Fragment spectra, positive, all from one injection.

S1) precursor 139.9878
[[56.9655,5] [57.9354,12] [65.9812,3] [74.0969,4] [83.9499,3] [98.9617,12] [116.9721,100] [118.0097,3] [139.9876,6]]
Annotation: Likely inorganic or metal-containing ion. A better scan would help confirm this. (p = 0.78). Observed at 8.4 min.

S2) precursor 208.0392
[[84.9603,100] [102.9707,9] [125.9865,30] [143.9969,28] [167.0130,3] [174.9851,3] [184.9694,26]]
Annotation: Likely calcium adduct ion: CaC7H10N3O2+. (p = 0.66). Observed at 8.4 min.

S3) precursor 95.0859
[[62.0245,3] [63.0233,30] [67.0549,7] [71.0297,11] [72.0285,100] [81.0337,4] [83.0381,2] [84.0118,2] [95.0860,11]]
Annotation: Ion formula probably C7H11+. Possibly formed in the source. Much of the strong signal is not assigned to this ion. Observed at 8.4 min.

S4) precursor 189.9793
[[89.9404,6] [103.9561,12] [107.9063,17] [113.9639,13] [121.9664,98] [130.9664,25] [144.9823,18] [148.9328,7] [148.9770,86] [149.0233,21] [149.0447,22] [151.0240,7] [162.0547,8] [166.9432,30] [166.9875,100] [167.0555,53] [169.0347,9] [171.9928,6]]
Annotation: Likely inorganic or metal-containing ion. (p = 0.80). Observed at 8.4 min.

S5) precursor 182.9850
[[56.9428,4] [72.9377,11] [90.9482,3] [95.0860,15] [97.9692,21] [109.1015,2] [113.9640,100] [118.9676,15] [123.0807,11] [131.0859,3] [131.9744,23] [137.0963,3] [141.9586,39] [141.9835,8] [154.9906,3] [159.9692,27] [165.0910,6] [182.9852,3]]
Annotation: Likely inorganic or metal-containing ion. (p = 0.80). Observed at 8.4 min.

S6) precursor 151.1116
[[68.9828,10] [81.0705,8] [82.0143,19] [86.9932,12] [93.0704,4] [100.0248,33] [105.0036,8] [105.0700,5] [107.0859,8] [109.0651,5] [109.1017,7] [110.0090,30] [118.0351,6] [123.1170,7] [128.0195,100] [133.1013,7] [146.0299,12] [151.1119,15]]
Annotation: C10H15O+; most likely C10H14O as [M+H]+. No structure assigned. Much of the strong signal is not assigned to this ion. Observed at 8.4 min.

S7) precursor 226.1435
[[81.0704,23][C6H9+ (C6H11NO3 lost)] [84.9604,12] [95.0861,22][C7H11+ (C5H9NO3 lost)] [109.1015,12][C8H13+ (C4H7NO3 lost)] [114.9566,15] [117.9801,32] [123.1171,100][C9H15+ (C3H5NO3 lost)] [143.9591,19] [143.9969,16] [151.1120,17][C10H15O+ (C2H5NO2 lost)] [156.0656,57][C7H10NO3+ (C5H10 lost)] [161.9450,28] [161.9696,48] [162.0074,14] [179.9556,11] [180.1384,29][C11H18NO+ (CH2O2 lost)] [181.0680,13] [226.1439,12][C12H20NO3+ (precursor)]]
Annotation: Ion formula probably C12H20NO3+. (p = 0.65). Observed at 8.5 min.

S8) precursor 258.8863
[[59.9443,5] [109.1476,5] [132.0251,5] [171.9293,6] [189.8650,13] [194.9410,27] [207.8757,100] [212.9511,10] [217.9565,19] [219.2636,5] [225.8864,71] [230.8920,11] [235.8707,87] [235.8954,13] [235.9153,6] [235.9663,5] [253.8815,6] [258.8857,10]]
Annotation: Likely iron adduct ion: Fe2C4H5NO5+. (p = 0.76). Observed at 8.5 min.

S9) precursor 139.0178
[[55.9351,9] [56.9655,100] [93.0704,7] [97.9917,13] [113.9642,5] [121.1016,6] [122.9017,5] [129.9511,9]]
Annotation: Likely inorganic or metal-containing ion. (p = 0.80). Observed at 8.5 min.

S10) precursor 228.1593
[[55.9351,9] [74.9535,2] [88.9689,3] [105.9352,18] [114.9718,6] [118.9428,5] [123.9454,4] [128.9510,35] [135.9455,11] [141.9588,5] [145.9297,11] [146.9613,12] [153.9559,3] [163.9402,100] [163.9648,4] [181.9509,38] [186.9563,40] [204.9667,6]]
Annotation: Likely inorganic or metal-containing ion. (p = 0.80). Observed at 8.5 min.

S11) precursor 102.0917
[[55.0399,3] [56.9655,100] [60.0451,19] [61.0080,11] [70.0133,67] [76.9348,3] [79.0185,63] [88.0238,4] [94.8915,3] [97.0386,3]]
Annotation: Ion formula probably C5H12NO+. Possibly formed in the source. Much of the strong signal is not assigned to this ion. Observed at 8.5 min.

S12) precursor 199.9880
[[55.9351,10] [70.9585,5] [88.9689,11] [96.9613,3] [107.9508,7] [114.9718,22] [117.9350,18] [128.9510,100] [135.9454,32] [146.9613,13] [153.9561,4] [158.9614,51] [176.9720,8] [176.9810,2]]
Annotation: Likely inorganic or metal-containing ion. (p = 0.80). Observed at 8.5 min.

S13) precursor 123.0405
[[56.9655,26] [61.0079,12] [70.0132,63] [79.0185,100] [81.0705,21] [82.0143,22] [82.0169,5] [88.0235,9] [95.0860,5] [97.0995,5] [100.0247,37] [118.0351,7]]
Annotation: Likely magnesium adduct ion: MgC4H7N2O+. (p = 0.75). Observed at 8.5 min.

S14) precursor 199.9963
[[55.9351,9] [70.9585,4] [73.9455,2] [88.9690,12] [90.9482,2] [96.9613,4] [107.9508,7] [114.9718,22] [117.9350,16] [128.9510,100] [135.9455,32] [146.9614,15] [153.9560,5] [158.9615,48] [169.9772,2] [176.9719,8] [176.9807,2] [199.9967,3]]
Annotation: Likely inorganic or metal-containing ion. (p = 0.80). Observed at 8.5 min.

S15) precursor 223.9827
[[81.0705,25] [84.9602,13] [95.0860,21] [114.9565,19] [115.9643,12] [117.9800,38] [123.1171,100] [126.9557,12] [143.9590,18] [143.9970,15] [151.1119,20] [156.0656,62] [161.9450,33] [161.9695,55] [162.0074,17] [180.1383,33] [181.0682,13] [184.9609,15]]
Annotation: No confident formula. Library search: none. Observed at 8.5 min.

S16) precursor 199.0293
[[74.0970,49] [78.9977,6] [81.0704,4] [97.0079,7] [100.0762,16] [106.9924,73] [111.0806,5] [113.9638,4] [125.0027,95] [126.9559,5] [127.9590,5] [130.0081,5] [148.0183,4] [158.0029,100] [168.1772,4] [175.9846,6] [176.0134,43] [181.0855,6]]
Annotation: No confident formula. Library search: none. Observed at 8.5 min.

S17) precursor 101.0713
[[54.8909,4] [55.0549,6] [59.0611,14][C2H7N2+ (C2H2O lost)] [60.0451,100][C2H6NO+ (C2H3N lost)] [73.0847,6] [101.0711,5][C4H9N2O+ (precursor)]]
Annotation: Ion formula probably C4H9N2O+. (p = 0.69). Observed at 8.5 min.

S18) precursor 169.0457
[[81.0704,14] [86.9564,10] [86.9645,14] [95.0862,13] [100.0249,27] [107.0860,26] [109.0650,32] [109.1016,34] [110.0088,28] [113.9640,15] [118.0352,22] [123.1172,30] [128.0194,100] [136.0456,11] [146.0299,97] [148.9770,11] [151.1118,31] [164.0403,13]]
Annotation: No confident formula. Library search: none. Observed at 8.5 min.

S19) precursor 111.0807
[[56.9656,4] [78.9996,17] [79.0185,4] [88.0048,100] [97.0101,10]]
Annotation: Ion formula probably C7H11O+. This spectrum alone may not be enough to confirm it. Much of the strong signal is not assigned to this ion. Observed at 8.5 min.

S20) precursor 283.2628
[[57.0706,6][C4H9+] [67.0549,10][C5H7+] [69.0705,16][C5H9+] [81.0705,21][C6H9+] [83.0861,13][C6H11+] [85.0653,6][C5H9O+ (C13H26O lost)] [95.0860,27][C7H11+ (C11H24O2 lost)] [97.1016,11][C7H13+ (C11H22O2 lost)] [109.1016,11][C8H13+ (C10H22O2 lost)] [121.1015,8][C9H13+ (C9H22O2 lost)] [123.1170,7][C9H15+ (C9H20O2 lost)] [213.8883,11] [231.8994,13] [236.8780,10] [241.8838,11] [247.2414,6] [259.8944,10] [283.2631,100][C18H35O2+ (precursor)]]
Annotation: C18H35O2+; most likely C18H34O2 as [M+H]+. No structure assigned. (p = 0.71). Observed at 8.5 min.

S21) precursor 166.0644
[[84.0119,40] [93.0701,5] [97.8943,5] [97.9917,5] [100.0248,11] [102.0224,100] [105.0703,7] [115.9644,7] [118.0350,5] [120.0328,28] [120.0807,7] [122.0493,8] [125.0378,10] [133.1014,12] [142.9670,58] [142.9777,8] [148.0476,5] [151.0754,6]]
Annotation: By mass alone: 105.0703 C8H9+, 93.0701 C7H9+. No confident formula. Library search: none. Observed at 8.6 min.

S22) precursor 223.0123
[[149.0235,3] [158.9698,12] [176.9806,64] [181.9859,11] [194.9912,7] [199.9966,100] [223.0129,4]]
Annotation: Likely metal adduct ion. (p = 0.66). Observed at 8.6 min.

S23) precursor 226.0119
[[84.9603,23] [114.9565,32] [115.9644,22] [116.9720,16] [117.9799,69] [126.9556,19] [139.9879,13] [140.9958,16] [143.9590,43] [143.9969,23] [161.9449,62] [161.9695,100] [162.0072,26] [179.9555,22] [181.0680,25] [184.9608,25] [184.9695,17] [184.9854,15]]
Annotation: Likely inorganic or metal-containing ion. (p = 0.80). Observed at 8.6 min.

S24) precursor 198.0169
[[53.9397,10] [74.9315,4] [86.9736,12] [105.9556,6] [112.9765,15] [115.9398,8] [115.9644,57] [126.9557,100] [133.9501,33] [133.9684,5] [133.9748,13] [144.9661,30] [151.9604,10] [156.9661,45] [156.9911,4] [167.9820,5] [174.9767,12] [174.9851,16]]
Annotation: Likely inorganic or metal-containing ion. (p = 0.80). Observed at 8.6 min.

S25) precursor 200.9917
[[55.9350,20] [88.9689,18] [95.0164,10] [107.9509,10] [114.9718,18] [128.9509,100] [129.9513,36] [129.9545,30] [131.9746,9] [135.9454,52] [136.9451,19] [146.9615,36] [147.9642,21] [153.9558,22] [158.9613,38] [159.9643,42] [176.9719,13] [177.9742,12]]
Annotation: Likely inorganic or metal-containing ion. (p = 0.80). Observed at 8.6 min.

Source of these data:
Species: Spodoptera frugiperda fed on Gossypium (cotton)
Acquired on: Q Exactive
Preparation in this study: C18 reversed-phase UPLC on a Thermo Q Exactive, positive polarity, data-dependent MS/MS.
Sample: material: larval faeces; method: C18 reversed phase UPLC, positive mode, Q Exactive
Data set: Massive Cotton pos gutcontent faeces
